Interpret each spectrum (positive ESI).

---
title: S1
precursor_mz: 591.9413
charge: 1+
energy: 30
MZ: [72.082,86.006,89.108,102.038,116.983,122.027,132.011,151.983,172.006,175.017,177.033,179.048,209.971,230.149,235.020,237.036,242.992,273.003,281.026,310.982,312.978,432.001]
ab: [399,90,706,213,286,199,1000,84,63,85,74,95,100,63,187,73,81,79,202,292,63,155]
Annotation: Small ions: 89.108 C4H13N2+, 72.082 C4H10N+. No confident formula. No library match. Elutes at 14.7 min.

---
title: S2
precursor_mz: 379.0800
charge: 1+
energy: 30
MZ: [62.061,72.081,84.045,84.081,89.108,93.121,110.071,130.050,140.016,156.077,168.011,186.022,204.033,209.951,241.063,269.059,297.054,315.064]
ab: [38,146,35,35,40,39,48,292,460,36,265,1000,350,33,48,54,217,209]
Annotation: Neutral losses: CH2O2 + H2O to 315.064. Small ions: 130.050 C5H8NO3+, 72.081 C4H10N+. Formula candidates: C13H19N2O9S+, score 0.32. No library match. Elutes at 14.7 min.

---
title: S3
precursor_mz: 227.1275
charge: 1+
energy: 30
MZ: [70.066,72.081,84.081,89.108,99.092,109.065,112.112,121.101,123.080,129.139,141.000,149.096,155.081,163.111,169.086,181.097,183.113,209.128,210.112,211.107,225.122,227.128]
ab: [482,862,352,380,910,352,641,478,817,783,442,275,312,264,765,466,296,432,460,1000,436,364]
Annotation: Neutral losses: CH2O2 + H2O to 163.111. Small ions: 121.101 C9H13+, 99.092 C5H11N2+, 89.108 C4H13N2+, 84.081 C5H10N+, 72.081 C4H10N+, 70.066 C4H8N+. No confident formula. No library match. Elutes at 14.8 min.

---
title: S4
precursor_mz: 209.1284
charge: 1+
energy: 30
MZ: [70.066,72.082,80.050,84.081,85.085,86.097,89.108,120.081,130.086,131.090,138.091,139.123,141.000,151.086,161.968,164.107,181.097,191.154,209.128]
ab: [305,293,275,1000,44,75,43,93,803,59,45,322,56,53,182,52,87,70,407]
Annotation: Tentatively 2-amino-6-pyridin-1-ium-1-ylhexanoic acid, NC(CCCC[n+]1ccccc1)C(=O)O (C11H17N2O2, [M]+). (p = 0.52). Elutes at 14.8 min.
Assigned peaks: m/z 209.128 C11H17N2O2+ precursor; m/z 181.097 C9H13N2O2+; m/z 164.107 C10H14NO+; m/z 151.086 C8H11N2O+; m/z 139.123 C8H15N2+; m/z 138.091 C8H12NO+; m/z 130.086 C6H12NO2+; m/z 120.081 C8H10N+; m/z 89.108 C4H13N2+; m/z 86.097 C5H12N+; m/z 84.081 C5H10N+; m/z 80.050 C5H6N+; m/z 72.082 C4H10N+; m/z 70.066 C4H8N+
Candidates for C11H17N2O2 [M]+, with the chance of each: 2-amino-6-pyridin-1-ium-1-ylhexanoic acid, NC(CCCC[n+]1ccccc1)C(=O)O (52%); none of these (48%)

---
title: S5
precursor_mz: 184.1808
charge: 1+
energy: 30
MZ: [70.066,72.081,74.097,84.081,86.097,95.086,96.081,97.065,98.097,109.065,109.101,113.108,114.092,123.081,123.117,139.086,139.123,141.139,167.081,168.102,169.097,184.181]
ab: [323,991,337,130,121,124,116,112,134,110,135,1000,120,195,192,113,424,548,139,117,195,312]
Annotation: Ion C10H22N3+, likely [M+H]+ of C10H21N3; structure open. (p = 0.73). Elutes at 14.8 min.
Assigned peaks: m/z 184.181 C10H22N3+ precursor; m/z 141.139 C8H17N2+; m/z 139.123 C8H15N2+; m/z 123.117 C9H15+; m/z 113.108 C6H13N2+; m/z 109.101 C8H13+; m/z 98.097 C6H12N+; m/z 96.081 C6H10N+; m/z 95.086 C7H11+; m/z 86.097 C5H12N+; m/z 84.081 C5H10N+; m/z 74.097 C4H12N+; m/z 72.081 C4H10N+; m/z 70.066 C4H8N+

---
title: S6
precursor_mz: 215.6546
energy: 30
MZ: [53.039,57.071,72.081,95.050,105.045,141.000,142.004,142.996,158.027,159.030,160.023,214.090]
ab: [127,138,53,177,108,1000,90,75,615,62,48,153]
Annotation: No confident formula. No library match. The spectrum may be mixed. Elutes at 14.8 min.

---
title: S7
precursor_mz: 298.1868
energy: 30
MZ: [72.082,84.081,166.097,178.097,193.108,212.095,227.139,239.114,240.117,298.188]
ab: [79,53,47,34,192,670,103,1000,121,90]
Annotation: Tentative composition C13H24N5O3+. Another ion of the same compound would help confirm this. (p = 0.86). Elutes at 14.9 min.
Assigned peaks: m/z 298.188 C13H24N5O3+ precursor; m/z 239.114 C10H15N4O3+; m/z 227.139 C11H19N2O3+; m/z 193.108 C9H13N4O+; m/z 166.097 C8H12N3O+; m/z 84.081 C5H10N+; m/z 72.082 C4H10N+

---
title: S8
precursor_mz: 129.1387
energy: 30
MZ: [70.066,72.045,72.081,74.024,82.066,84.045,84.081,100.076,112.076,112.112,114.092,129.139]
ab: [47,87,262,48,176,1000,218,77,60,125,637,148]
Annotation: Ion C7H17N2+, likely [M+H]+ of C7H16N2; structure open. Much of the strong signal is not assigned to this ion. Elutes at 14.9 min.

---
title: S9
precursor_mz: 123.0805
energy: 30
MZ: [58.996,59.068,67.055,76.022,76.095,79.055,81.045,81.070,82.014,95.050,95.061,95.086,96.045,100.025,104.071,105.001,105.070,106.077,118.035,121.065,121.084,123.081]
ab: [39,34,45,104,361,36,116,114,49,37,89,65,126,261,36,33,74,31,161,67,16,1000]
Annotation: Tentative composition C8H11O+. The spectrum may be mixed. Elutes at 14.9 min.

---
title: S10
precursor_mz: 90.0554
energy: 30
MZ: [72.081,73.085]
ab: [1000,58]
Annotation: Composition C3H8NO2+; not identified further. Much of the strong signal is not assigned to this ion. The spectrum may be mixed. Elutes at 14.9 min.

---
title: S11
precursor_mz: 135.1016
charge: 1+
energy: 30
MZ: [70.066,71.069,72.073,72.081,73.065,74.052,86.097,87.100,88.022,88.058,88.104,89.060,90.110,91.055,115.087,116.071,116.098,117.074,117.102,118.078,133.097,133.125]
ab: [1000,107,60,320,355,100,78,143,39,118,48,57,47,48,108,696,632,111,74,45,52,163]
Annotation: Small ions: 86.097 C5H12N+, 73.065 C4H9O+, 72.081 C4H10N+, 70.066 C4H8N+. No confident formula. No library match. Elutes at 14.9 min.

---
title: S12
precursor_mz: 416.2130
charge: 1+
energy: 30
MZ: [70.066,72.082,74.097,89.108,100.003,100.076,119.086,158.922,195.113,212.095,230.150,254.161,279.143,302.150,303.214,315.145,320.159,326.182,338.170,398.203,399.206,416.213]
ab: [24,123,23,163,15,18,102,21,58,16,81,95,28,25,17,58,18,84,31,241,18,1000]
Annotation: Neutral losses: H2O to 398.203, C6H10O5 to 254.161. Small ions: 119.086 C9H11+, 100.076 C5H10NO+, 100.003 C3H2NO3+, 89.108 C4H13N2+, 74.097 C4H12N+, 72.082 C4H10N+, 70.066 C4H8N+. Formula candidates: C17H30N5O7+, score 0.40. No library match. Elutes at 14.9 min.

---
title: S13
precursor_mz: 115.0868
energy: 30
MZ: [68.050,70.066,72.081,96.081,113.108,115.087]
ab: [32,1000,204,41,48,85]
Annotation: Ion C5H11N2O+, likely [M+H]+ of C5H10N2O; structure open. (p = 0.88). Elutes at 14.9 min.
Assigned peaks: m/z 115.087 C5H11N2O+ precursor; m/z 72.081 C4H10N+; m/z 70.066 C4H8N+
Candidates, with the chance of each: 3-aminopiperidin-2-one, NC1CCCNC1=O as [M+H]+ (11%); Ornithine, NCCCC(N)C(=O)O as [M+H-H2O]+ (11%); prolinamide, NC(=O)C1CCCN1 as [M+H]+ (11%); none of these (67%)

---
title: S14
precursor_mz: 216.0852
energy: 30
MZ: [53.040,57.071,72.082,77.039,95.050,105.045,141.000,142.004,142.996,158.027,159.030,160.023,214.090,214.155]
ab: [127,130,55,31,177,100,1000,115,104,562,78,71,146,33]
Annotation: Small ions: 105.045 C6H5N2+, 95.050 C6H7O+, 72.082 C4H10N+, 57.071 C4H9+, 53.040 C4H5+. No confident formula. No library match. The spectrum may be mixed. Elutes at 14.9 min.

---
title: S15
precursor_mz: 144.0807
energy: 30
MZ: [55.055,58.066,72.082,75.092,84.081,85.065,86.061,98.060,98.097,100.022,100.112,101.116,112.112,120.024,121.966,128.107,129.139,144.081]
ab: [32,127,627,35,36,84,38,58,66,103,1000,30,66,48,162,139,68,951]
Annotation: Tentative composition C10H10N+. Elutes at 14.9 min.

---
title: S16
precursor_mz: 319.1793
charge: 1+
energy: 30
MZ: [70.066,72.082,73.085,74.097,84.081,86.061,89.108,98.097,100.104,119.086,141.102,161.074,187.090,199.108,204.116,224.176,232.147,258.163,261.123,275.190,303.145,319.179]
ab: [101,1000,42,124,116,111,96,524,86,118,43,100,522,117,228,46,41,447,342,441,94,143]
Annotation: Neutral losses: CO2 to 275.190. Formula candidates: C13H27N4O3S+, score 0.89. Top candidate: [M+H]+ of C13H26N4O3S. Under C13H27N4O3S+: peaks explained: 275.190 C12H27N4OS+, 258.163 C12H24N3OS+, 224.176 C12H22N3O+, 204.116 C8H18N3OS+, 199.108 C9H15N2O3+, 187.090 C8H15N2OS+, 161.074 C6H13N2OS+, 141.102 C7H13N2O+, 119.086 C9H11+, 98.097 C6H12N+, 89.108 C4H13N2+, 86.061 C4H8NO+, 84.081 C5H10N+, 74.097 C4H12N+, 72.082 C4H10N+, 70.066 C4H8N+. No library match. Elutes at 15.0 min.

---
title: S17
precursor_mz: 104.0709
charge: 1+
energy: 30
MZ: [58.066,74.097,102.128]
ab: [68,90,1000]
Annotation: Tentative composition C4H10NO2+. Much of the strong signal is not assigned to this ion. Elutes at 15.0 min.

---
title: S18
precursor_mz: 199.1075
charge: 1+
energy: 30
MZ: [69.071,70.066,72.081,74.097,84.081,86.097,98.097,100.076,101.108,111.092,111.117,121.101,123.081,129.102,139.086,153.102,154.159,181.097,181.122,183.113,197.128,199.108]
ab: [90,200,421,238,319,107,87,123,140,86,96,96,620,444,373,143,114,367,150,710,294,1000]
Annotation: Composition C9H15N2O3+; not identified further. (p = 0.99). Elutes at 15.0 min.
Assigned peaks: m/z 199.108 C9H15N2O3+ precursor; m/z 181.097 C9H13N2O2+; m/z 153.102 C8H13N2O+; m/z 139.086 C7H11N2O+; m/z 129.102 C6H13N2O+; m/z 123.081 C8H11O+; m/z 111.117 C8H15+; m/z 111.092 C6H11N2+; m/z 101.108 C5H13N2+; m/z 100.076 C5H10NO+; m/z 98.097 C6H12N+; m/z 86.097 C5H12N+; m/z 84.081 C5H10N+; m/z 74.097 C4H12N+; m/z 72.081 C4H10N+; m/z 70.066 C4H8N+; m/z 69.071 C5H9+

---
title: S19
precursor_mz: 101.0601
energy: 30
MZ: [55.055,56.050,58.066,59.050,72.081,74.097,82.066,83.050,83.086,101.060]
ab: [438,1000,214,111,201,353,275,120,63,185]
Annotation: Ion C5H9O2+, likely [M+H]+ of C5H8O2; structure open. Elutes at 15.0 min.

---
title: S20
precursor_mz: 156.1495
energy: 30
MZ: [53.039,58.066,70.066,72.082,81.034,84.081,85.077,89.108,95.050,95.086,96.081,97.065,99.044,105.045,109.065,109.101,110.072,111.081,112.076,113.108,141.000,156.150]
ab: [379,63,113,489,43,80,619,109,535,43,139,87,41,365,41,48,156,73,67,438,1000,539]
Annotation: Tentative composition C8H18N3+. (p = 0.80). Elutes at 15.0 min.
Assigned peaks: m/z 156.150 C8H18N3+ precursor; m/z 113.108 C6H13N2+; m/z 96.081 C6H10N+; m/z 95.086 C7H11+; m/z 89.108 C4H13N2+; m/z 85.077 C4H9N2+; m/z 84.081 C5H10N+; m/z 72.082 C4H10N+; m/z 70.066 C4H8N+; m/z 58.066 C3H8N+; m/z 53.039 C4H5+

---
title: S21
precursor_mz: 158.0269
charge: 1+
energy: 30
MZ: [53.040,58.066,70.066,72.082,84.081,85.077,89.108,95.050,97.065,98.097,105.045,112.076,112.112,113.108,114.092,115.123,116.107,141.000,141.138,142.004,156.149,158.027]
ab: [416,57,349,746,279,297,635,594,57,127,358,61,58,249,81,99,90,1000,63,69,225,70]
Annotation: Likely Benzenesulfonamide, NS(=O)(=O)c1ccccc1 or a close isomer (C6H7NO2S, [M+H]+). Much of the strong signal is not assigned to this ion. The spectrum may be mixed. Elutes at 15.0 min.

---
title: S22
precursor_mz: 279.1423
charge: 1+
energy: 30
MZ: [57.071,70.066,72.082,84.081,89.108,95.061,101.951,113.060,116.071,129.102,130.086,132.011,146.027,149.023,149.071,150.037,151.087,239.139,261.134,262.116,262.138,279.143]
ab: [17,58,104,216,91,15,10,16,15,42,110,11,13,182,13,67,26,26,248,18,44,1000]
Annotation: Composition C11H20N4NaO3+; not identified further. Another ion of the same compound would help confirm this. (p = 0.97). Elutes at 15.1 min.
Assigned peaks: m/z 279.143 C11H20N4NaO3+ precursor; m/z 262.116 C11H17N3NaO3+; m/z 151.087 C8H11N2O+; m/z 149.071 C8H9N2O+; m/z 149.023 C8H5O3+; m/z 130.086 C6H12NO2+; m/z 129.102 C6H13N2O+; m/z 116.071 C5H10NO2+; m/z 113.060 C6H9O2+; m/z 95.061 C5H7N2+; m/z 89.108 C4H13N2+; m/z 84.081 C5H10N+; m/z 72.082 C4H10N+; m/z 70.066 C4H8N+; m/z 57.071 C4H9+

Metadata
Species: Mus musculus gut microbiota
Instrument: Thermo Q Exactive Orbitrap
This injection: method: HILIC positive mode; dose: 4 g/L; material: culture medium of fecal microbiota; treatment: 13C-cellulose; time: 24 h; matrix: Media
Study: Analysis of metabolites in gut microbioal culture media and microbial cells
